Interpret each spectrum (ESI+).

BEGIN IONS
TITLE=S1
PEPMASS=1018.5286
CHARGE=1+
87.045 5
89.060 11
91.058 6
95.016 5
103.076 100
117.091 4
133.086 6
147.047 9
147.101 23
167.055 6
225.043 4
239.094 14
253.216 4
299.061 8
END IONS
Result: By mass alone: 89.060 C4H9O2+, 87.045 C4H7O2+. Eluted at 579 s.

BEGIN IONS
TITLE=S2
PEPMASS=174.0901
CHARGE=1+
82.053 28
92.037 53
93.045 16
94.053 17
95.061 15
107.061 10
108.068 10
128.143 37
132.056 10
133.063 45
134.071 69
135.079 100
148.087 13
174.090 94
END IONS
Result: Tentative composition C11H12NO+. May be an in-source fragment. Eluted at 579 s.

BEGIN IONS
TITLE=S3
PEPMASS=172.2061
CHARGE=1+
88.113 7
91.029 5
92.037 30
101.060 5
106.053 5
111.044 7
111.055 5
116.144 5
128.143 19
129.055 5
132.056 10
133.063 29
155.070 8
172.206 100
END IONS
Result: Tentative composition C11H26N+. The call may need more than this one scan. Eluted at 596 s.

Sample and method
Source: Homo sapiens
MS platform: Q Exactive
Preparation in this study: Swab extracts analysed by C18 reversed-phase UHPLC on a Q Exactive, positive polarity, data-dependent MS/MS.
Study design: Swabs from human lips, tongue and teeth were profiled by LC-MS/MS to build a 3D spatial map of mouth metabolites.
Material: mouth swab
Method: C18 RP-UHPLC, Q Exactive, positive mode
Dataset: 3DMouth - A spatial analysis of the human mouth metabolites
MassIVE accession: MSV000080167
